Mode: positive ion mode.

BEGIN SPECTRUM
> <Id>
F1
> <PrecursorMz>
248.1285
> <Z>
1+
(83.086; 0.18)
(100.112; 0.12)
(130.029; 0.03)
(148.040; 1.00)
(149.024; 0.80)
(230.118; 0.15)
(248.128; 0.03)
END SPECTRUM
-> Likely 2-(cyclohexylcarbamoyl)benzoic acid, O=C(O)c1ccccc1C(=O)NC1CCCCC1 (C14H17NO3, [M+H]+). Class: Benzene and substituted derivatives. RT 9.2 min.
Fragment ions: m/z 248.128 precursor; m/z 230.118 C14H16NO2+ (loss of H2O); m/z 149.024 C8H5O3+ from *C(=O)c1ccccc1C(=O)O; m/z 148.040 C8H6NO2+ (loss of C6H12O); m/z 100.112 C6H14N+ from *NC1CCCCC1; m/z 83.086 C6H11+ from *C1CCCCC1
Possible structures for C14H17NO3 [M+H]+ (probability): 2-(cyclohexylcarbamoyl)benzoic acid, O=C(O)c1ccccc1C(=O)NC1CCCCC1 (0.76); none of these (0.24)

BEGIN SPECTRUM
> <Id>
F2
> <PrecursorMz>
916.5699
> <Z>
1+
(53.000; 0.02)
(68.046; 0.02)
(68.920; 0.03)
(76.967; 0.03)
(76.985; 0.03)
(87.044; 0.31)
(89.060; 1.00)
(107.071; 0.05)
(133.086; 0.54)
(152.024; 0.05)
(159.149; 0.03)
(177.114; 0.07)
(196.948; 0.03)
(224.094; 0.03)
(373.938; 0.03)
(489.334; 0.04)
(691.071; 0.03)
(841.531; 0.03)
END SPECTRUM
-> Likely OCCOCCOCCOCCOCCOCCOCCOCCOCCOCCOCCOCCOCCOCCOCCOCCOCCOCCOCCOCCO (C40H82O21, [M+NH4]+). Class: Organooxygen compounds. RT 9.0 min.
Fragment ions: m/z 133.086 C6H13O3+ from *CCOCCOCCO; m/z 107.071 C4H11O3+ from *OCCOCCO; m/z 89.060 C4H9O2+ from *CCOCCO; m/z 87.044 C4H7O2+
Possible structures for C40H82O21 [M+NH4]+ (probability): OCCOCCOCCOCCOCCOCCOCCOCCOCCOCCOCCOCCOCCOCCOCCOCCOCCOCCOCCOCCO (0.75); none of these (0.25)

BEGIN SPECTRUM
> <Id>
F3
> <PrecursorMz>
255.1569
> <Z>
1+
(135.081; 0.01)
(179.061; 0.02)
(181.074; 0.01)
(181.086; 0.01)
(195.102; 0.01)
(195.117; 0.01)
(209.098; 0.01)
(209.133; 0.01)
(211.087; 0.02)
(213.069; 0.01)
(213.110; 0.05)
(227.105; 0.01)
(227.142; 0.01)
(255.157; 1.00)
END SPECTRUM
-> Best ion formula, uncertain: C12H24NaO4+. RT 9.4 min.

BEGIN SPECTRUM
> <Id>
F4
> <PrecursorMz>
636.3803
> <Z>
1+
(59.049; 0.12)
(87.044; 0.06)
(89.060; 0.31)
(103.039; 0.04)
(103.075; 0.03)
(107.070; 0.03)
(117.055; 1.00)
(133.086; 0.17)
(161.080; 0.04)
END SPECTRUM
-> Likely COC(=O)COCCOCCOCCOCCOCCOCCOCCOCCOCCOCCOCCOCCO (C27H54O15, [M+NH4]+). Class: Carboxylic acids and derivatives. RT 8.4 min.
Fragment ions: m/z 161.080 C7H13O4+; m/z 133.086 C6H13O3+ from *CCOCCOCCO; m/z 117.055 C5H9O3+; m/z 103.039 C4H7O3+; m/z 89.060 C4H9O2+ from *CCOCCO; m/z 87.044 C4H7O2+; m/z 59.049 C3H7O+
Possible structures for C27H54O15 [M+NH4]+ (probability): COC(=O)COCCOCCOCCOCCOCCOCCOCCOCCOCCOCCOCCOCCO (0.74); O=C(O)CCOCCOCCOCCOCCOCCOCCOCCOCCOCCOCCOCCOCCO (0.06); none of these (0.20)

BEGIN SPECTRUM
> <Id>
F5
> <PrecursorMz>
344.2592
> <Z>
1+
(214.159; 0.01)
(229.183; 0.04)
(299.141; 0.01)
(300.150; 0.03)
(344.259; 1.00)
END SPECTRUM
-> Composition C22H34NO2+; not identified further. This scan alone may not settle the call. RT 9.8 min.
Fragment ions: m/z 344.259 precursor; m/z 229.183 C16H23N+•; m/z 214.159 C15H20N+ (loss of C7H14O2)

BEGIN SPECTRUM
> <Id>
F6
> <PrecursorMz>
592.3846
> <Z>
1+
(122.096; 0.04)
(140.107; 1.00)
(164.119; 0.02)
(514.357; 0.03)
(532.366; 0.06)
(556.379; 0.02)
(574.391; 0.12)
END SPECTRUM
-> Best ion formula, uncertain: C33H54NO8+. This scan alone may not settle the call. RT 9.7 min.
Fragment ions: m/z 140.107 C8H14NO+

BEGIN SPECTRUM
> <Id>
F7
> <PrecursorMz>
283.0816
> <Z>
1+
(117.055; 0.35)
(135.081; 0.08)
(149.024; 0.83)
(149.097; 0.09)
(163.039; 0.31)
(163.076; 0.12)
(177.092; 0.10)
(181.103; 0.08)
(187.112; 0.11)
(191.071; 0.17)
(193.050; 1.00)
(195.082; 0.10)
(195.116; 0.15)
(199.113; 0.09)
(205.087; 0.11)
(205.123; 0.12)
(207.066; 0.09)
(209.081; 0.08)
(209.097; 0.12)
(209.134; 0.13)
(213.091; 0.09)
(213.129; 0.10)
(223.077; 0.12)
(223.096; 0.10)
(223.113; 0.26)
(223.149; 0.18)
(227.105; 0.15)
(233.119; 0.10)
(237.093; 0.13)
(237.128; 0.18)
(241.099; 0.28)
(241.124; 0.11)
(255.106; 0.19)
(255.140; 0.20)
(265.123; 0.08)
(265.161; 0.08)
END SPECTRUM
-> C13H15O7+; most likely C13H14O7 as [M+H]+. No structure assigned. This scan alone may not settle the call. RT 9.3 min.
Fragment ions: m/z 209.081 C11H13O4+ (loss of C2H2O3); m/z 207.066 C11H11O4+ (loss of C2H4O3); m/z 205.087 C12H13O3+ (loss of CH2O4); m/z 193.050 C10H9O4+ (loss of C3H6O3); m/z 191.071 C11H11O3+ (loss of C2H4O4); m/z 177.092 C11H13O2+ (loss of C2H2O5); m/z 163.076 C10H11O2+ (loss of C3H4O5); m/z 163.039 C9H7O3+ (loss of C4H8O4); m/z 149.097 C10H13O+ (loss of C3H2O6); m/z 149.024 C8H5O3+ (loss of C5H10O4); m/z 135.081 C9H11O+ (loss of C4H4O6); m/z 117.055 C5H9O3+ (loss of C8H6O4)

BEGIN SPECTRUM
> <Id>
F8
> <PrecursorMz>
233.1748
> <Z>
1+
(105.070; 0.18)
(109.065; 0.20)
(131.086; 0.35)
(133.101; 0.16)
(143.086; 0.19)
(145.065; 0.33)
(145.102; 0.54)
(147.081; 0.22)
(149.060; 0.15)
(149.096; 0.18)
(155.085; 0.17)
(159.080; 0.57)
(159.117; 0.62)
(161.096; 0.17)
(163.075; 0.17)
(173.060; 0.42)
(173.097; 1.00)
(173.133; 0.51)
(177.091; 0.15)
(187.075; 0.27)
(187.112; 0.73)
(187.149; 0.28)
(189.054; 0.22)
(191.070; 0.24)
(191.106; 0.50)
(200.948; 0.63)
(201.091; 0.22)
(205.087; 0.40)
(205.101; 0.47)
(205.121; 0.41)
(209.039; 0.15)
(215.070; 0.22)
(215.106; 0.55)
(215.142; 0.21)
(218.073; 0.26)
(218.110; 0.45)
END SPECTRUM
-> Unassigned. RT 9.6 min.

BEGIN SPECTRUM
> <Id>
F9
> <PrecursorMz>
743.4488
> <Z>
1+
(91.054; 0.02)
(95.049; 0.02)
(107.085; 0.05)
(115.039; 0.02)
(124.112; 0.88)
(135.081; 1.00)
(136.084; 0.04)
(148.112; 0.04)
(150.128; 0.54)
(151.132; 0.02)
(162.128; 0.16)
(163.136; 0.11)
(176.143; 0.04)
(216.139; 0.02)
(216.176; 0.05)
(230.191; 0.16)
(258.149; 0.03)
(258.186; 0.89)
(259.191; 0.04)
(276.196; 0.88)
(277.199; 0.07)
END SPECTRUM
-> Formula candidates: C41H63N2O10+, score 0.20. By mass alone: 162.128 C11H16N+, 150.128 C10H16N+, 135.081 C9H11O+, 124.112 C8H14N+. RT 9.3 min.

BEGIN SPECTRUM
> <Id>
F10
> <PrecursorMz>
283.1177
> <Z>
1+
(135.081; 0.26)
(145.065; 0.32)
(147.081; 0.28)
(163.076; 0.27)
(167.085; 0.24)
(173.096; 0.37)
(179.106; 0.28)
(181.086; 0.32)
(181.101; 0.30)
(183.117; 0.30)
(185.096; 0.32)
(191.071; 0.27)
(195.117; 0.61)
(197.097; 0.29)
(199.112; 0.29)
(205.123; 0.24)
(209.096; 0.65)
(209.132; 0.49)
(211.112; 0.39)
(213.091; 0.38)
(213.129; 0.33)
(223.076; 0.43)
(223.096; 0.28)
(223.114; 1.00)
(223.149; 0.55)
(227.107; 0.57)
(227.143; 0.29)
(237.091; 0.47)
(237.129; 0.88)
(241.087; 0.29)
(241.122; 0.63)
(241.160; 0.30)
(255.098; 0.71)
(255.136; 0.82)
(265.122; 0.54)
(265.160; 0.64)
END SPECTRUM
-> Best ion formula, uncertain: C14H19O6+. This scan alone may not settle the call. RT 9.5 min.

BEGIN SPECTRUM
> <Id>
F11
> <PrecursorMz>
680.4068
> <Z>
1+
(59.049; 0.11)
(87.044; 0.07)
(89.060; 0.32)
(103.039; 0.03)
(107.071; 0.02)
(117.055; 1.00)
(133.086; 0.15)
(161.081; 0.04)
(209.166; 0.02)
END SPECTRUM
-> Tentatively COC(=O)COCCOCCOCCOCCOCCOCCOCCOCCOCCOCCOCCOCCOCCO (C29H58O16, [M+NH4]+). Class: Carboxylic acids and derivatives. RT 8.7 min.
Fragment ions: m/z 161.081 C7H13O4+; m/z 133.086 C6H13O3+; m/z 117.055 C5H9O3+; m/z 89.060 C4H9O2+; m/z 87.044 C4H7O2+; m/z 59.049 C3H7O+
Possible structures for C29H58O16 [M+NH4]+ (probability): COC(=O)COCCOCCOCCOCCOCCOCCOCCOCCOCCOCCOCCOCCOCCO (0.68); O=C(O)CCOCCOCCOCCOCCOCCOCCOCCOCCOCCOCCOCCOCCOCCO (0.03); none of these (0.29)

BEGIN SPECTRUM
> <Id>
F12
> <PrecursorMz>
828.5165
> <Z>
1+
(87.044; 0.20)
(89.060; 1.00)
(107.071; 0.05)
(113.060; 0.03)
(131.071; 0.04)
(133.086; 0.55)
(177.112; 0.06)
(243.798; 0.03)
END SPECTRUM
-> Tentatively OCCOCCOCCOCCOCCOCCOCCOCCOCCOCCOCCOCCOCCOCCOCCOCCOCCOCCO (C36H74O19, [M+NH4]+). Class: Organooxygen compounds. RT 8.5 min.
Fragment ions: m/z 177.112 C8H17O4+; m/z 133.086 C6H13O3+; m/z 131.071 C6H11O3+; m/z 107.071 C4H11O3+; m/z 89.060 C4H9O2+; m/z 87.044 C4H7O2+
Possible structures for C36H74O19 [M+NH4]+ (probability): OCCOCCOCCOCCOCCOCCOCCOCCOCCOCCOCCOCCOCCOCCOCCOCCOCCOCCO (0.68); none of these (0.32)

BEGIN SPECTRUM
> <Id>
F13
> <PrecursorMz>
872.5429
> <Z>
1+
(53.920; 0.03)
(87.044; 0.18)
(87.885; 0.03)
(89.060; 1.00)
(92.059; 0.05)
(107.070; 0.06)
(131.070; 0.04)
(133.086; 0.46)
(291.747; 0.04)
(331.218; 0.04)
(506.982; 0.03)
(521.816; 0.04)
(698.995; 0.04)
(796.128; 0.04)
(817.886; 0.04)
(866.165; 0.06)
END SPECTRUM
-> Likely OCCOCCOCCOCCOCCOCCOCCOCCOCCOCCOCCOCCOCCOCCOCCOCCOCCOCCOCCO (C38H78O20, [M+NH4]+). RT 8.7 min.
Fragment ions: m/z 133.086 C6H13O3+ from *CCOCCOCCO; m/z 131.070 C6H11O3+; m/z 107.070 C4H11O3+ from *OCCOCCO; m/z 89.060 C4H9O2+ from *CCOCCO; m/z 87.044 C4H7O2+
Possible structures for C38H78O20 [M+NH4]+ (probability): OCCOCCOCCOCCOCCOCCOCCOCCOCCOCCOCCOCCOCCOCCOCCOCCOCCOCCOCCO (0.71); none of these (0.29)

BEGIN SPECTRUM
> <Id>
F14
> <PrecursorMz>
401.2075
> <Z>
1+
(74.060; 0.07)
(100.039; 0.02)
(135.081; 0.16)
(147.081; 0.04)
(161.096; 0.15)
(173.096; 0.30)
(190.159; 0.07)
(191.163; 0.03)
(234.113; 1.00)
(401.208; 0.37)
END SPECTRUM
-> C22H29N2O5+; most likely C22H28N2O5 as [M+H]+. No structure assigned. RT 8.6 min.
Fragment ions: m/z 401.208 precursor; m/z 234.113 C13H16NO3+ (loss of C9H13NO2); m/z 190.159 C13H20N+; m/z 173.096 C12H13O+; m/z 161.096 C11H13O+; m/z 147.081 C10H11O+; m/z 135.081 C9H11O+; m/z 74.060 C3H8NO+
Possible structures for C22H28N2O5 [M+H]+ (probability): CC(Cc1ccc(OCC2CNC(=O)O2)cc1)NCC(O)COc1ccccc1 (in silico) (0.20); none of these (0.80)

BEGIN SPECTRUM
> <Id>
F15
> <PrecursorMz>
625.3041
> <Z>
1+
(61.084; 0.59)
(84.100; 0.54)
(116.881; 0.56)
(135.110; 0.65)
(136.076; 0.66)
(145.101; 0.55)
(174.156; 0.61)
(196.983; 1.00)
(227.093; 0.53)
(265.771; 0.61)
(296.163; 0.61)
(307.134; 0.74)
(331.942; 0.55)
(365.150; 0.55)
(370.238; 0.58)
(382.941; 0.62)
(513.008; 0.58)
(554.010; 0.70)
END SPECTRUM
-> Best ion formula, uncertain: C26H50NaO15+. This ion alone may not settle the call. RT 9.5 min.

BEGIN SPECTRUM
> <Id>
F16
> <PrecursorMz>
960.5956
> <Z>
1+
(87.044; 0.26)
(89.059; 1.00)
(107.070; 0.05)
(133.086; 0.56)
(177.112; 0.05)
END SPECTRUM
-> Likely OCCOCCOCCOCCOCCOCCOCCOCCOCCOCCOCCOCCOCCOCCOCCOCCOCCOCCOCCOCCOCCO (C42H86O22, [M+NH4]+). Class: Organooxygen compounds. RT 9.1 min.
Fragment ions: m/z 177.112 C8H17O4+ from *CCOCCOCCOCCO; m/z 133.086 C6H13O3+ from *CCOCCOCCO; m/z 107.070 C4H11O3+ from *OCCOCCO; m/z 89.059 C4H9O2+ from *CCOCCO; m/z 87.044 C4H7O2+
Possible structures for C42H86O22 [M+NH4]+ (probability): OCCOCCOCCOCCOCCOCCOCCOCCOCCOCCOCCOCCOCCOCCOCCOCCOCCOCCOCCOCCOCCO (0.77); none of these (0.23)

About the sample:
Source given for the study: environmental samples
MS platform: Q Exactive
Study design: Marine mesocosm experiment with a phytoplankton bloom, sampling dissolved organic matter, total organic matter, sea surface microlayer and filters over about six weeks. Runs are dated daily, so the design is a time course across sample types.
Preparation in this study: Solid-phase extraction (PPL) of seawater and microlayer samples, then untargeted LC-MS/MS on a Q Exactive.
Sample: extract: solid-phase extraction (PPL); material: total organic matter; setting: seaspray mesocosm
Title: Environmental MEtabolomics from SEASCAPE Ocean Seaspray Mesocosm Experiment 2019
